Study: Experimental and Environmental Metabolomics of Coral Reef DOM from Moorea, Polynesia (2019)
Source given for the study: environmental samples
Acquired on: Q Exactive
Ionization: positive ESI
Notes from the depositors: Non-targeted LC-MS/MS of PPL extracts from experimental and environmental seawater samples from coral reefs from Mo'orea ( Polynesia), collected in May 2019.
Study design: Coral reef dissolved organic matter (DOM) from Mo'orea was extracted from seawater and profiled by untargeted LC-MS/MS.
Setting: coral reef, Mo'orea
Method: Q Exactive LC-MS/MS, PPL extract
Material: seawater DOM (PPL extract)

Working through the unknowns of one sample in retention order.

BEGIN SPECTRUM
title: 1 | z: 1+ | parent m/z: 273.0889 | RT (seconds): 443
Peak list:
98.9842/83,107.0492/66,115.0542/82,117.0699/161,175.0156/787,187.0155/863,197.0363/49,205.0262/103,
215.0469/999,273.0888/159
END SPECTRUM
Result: Best ion formula, uncertain: C12H18O5P+.
Peak formulas, by exact mass: 98.9842 H4O4P+; 107.0492 C7H7O+; 115.0542 C9H7+; 117.0699 C9H9+; 175.0156 C6H8O4P+ (loss of C6H10O); 187.0155 C7H8O4P+ (loss of C5H10O); 197.0363 C9H10O3P+ (loss of C3H8O2); 205.0262 C7H10O5P+ (loss of C5H8); 215.0469 C9H12O4P+ (loss of C3H6O); 273.0888 C12H18O5P+ (precursor)

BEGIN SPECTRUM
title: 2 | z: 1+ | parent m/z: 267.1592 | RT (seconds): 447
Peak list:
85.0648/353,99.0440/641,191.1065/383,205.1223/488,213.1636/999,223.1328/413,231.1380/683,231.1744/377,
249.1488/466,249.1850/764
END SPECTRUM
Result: The ion is C15H23O4+.
Peak formulas, by exact mass: 85.0648 C5H9O+; 99.0440 C5H7O2+; 191.1065 C12H15O2+ (loss of C3H8O2); 205.1223 C13H17O2+ (loss of C2H6O2); 223.1328 C13H19O3+ (loss of C2H4O); 231.1380 C15H19O2+ (loss of 2 H2O); 249.1488 C15H21O3+ (loss of H2O)

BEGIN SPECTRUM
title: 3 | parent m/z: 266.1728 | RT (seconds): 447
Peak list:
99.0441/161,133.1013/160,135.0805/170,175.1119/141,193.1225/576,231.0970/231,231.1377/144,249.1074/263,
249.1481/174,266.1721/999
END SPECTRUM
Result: C13H25NNaO3+; most likely C13H25NO3 as [M+Na]+. No structure assigned. Another ion of the same compound would help confirm this.
Peak formulas, by exact mass: 99.0441 C5H7O2+; 175.1119 C12H15O+ (loss of CH10NNaO2); 193.1225 C12H17O2+ (loss of CH8NNaO); 266.1721 C13H25NNaO3+ (precursor)

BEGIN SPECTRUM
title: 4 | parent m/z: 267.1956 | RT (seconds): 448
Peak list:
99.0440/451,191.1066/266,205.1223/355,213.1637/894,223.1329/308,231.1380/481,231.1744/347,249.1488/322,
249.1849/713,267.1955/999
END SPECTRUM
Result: C16H27O3+; most likely C16H26O3 as [M+H]+. No structure assigned.
Peak formulas, by exact mass: 99.0440 C5H7O2+; 205.1223 C13H17O2+ (loss of C3H10O); 213.1637 C16H21+ (loss of 3 H2O); 223.1329 C13H19O3+ (loss of C3H8); 231.1744 C16H23O+ (loss of 2 H2O); 249.1849 C16H25O2+ (loss of H2O); 267.1955 C16H27O3+ (precursor)

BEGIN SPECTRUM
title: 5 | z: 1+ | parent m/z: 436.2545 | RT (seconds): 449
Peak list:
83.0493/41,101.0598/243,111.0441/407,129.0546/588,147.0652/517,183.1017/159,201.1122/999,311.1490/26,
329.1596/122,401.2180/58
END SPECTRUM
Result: Tentatively (AA-BD)2 linear, O=C(O)CCCCC(=O)OCCCCOC(=O)CCCCC(=O)OCCCCO (C20H34O9, [M+NH4]+). Class: Hydroxy acids and derivatives.
Peak formulas, by exact mass: 83.0493 C5H7O+; 101.0598 C5H9O2+; 111.0441 C6H7O2+; 129.0546 C6H9O3+; 147.0652 C6H11O4+; 183.1017 C10H15O3+; 201.1122 C10H17O4+; 401.2180 C20H33O8+ (loss of H2O + NH3)
Ranked candidates for C20H34O9 [M+NH4]+: (AA-BD)2 linear, O=C(O)CCCCC(=O)OCCCCOC(=O)CCCCC(=O)OCCCCO: 63%; other: 37%

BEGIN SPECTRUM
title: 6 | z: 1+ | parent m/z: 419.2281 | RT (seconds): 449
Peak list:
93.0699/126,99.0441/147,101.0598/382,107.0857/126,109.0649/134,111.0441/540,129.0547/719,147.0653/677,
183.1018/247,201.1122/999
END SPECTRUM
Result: Tentatively (AA-BD)2 linear, O=C(O)CCCCC(=O)OCCCCOC(=O)CCCCC(=O)OCCCCO (C20H34O9, [M+H]+).
Peak formulas, by exact mass: 93.0699 C7H9+; 99.0441 C5H7O2+; 101.0598 C5H9O2+; 107.0857 C8H11+; 109.0649 C7H9O+; 111.0441 C6H7O2+; 129.0547 C6H9O3+; 147.0653 C6H11O4+; 183.1018 C10H15O3+; 201.1122 C10H17O4+
Ranked candidates for C20H34O9 [M+H]+: (AA-BD)2 linear, O=C(O)CCCCC(=O)OCCCCOC(=O)CCCCC(=O)OCCCCO: 57%; other: 43%

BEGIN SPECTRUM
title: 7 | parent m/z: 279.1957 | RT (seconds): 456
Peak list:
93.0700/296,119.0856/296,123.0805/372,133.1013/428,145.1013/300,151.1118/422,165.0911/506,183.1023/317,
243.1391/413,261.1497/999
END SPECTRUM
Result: The ion is C17H27O3+.
Peak formulas, by exact mass: 93.0700 C7H9+; 119.0856 C9H11+; 151.1118 C10H15O+; 183.1023 C10H15O3+ (loss of C7H12)

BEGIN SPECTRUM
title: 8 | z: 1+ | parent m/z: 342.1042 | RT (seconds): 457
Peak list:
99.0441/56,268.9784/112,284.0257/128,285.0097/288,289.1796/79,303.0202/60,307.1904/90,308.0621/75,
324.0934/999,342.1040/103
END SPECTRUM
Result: Mass differences fit H2O to 324.0934. Small ions: 99.0441 C5H7O2+. No formula scored well. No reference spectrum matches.

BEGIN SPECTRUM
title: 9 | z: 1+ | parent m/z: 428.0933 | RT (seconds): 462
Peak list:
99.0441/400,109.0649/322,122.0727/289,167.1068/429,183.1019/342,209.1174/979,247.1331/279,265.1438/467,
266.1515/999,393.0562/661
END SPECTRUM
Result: Mass differences fit H2O + NH3 to 393.0562. Small ions: 109.0649 C7H9O+, 99.0441 C5H7O2+. No formula scored well. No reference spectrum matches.

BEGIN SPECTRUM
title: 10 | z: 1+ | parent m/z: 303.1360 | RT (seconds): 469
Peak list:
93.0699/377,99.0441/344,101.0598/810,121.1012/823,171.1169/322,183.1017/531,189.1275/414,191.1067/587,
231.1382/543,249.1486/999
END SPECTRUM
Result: Best ion formula, uncertain: C16H24KO3+. Another ion of the same compound would help confirm this.
Peak formulas, by exact mass: 93.0699 C7H9+; 99.0441 C5H7O2+; 101.0598 C5H9O2+; 171.1169 C13H15+; 183.1017 C10H15O3+; 189.1275 C13H17O+; 191.1067 C12H15O2+; 231.1382 C15H19O2+ (loss of CH5KO); 249.1486 C15H21O3+ (loss of CH3K)

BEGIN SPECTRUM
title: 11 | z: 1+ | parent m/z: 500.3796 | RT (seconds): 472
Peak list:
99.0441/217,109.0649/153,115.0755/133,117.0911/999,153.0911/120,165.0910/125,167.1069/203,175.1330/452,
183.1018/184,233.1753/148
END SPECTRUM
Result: Tentatively PPG (8), CC(O)COC(C)COC(C)COC(C)COC(C)COC(C)COC(C)COC(C)CO or a related isomer (C24H50O9, [M+NH4]+).
Peak formulas, by exact mass: 99.0441 C5H7O2+; 109.0649 C7H9O+; 115.0755 C6H11O2+; 117.0911 C6H13O2+; 153.0911 C9H13O2+; 175.1330 C9H19O3+; 183.1018 C10H15O3+; 233.1753 C12H25O4+
Ranked candidates for C24H50O9 [M+NH4]+: PPG (8), CC(O)COC(C)COC(C)COC(C)COC(C)COC(C)COC(C)COC(C)CO: 22%; CC(O)COC(C)COC(C)COC(C)COCC(C)OCC(C)OCC(C)OCC(C)O: 4%; OCCCOCCCOCCCOCCCOCCCOCCCOCCCOCCCO: 3%; other: 71%

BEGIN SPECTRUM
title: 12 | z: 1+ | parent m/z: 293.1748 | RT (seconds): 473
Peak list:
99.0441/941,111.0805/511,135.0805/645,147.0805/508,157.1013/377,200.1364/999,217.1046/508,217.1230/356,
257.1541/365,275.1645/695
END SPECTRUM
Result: The ion is C17H25O4+.
Peak formulas, by exact mass: 99.0441 C5H7O2+; 111.0805 C7H11O+; 147.0805 C10H11O+; 157.1013 C12H13+; 217.1230 C14H17O2+ (loss of C3H8O2); 257.1541 C17H21O2+ (loss of 2 H2O); 275.1645 C17H23O3+ (loss of H2O)

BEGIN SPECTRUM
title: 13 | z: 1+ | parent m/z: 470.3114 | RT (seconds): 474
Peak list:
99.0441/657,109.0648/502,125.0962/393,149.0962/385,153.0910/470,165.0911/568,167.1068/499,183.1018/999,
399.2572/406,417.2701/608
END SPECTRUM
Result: C25H44NO7+; most likely C25H40O7 as [M+NH4]+. No structure assigned.
Peak formulas, by exact mass: 99.0441 C5H7O2+; 109.0648 C7H9O+; 153.0910 C9H13O2+; 183.1018 C10H15O3+

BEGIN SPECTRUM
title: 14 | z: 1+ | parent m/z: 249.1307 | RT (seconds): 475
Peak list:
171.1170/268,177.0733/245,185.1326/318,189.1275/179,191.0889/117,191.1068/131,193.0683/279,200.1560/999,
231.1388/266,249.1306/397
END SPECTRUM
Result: Best ion formula, uncertain: C15H21OS+.
Peak formulas, by exact mass: 171.1170 C13H15+ (loss of C2H6OS); 177.0733 C11H13S+ (loss of C4H8O); 185.1326 C14H17+ (loss of CH4OS); 189.1275 C13H17O+ (loss of C2H4S); 191.0889 C12H15S+ (loss of C3H6O); 193.0683 C11H13OS+ (loss of C4H8); 200.1560 C15H20+•; 249.1306 C15H21OS+ (precursor)

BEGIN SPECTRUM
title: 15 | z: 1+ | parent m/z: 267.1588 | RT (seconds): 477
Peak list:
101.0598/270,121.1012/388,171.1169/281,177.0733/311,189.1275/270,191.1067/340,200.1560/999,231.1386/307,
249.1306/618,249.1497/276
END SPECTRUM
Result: The ion is C15H23O4+.
Peak formulas, by exact mass: 101.0598 C5H9O2+; 171.1169 C13H15+ (loss of C2H8O4); 189.1275 C13H17O+ (loss of C2H6O3); 191.1067 C12H15O2+ (loss of C3H8O2); 231.1386 C15H19O2+ (loss of 2 H2O); 249.1497 C15H21O3+ (loss of H2O)
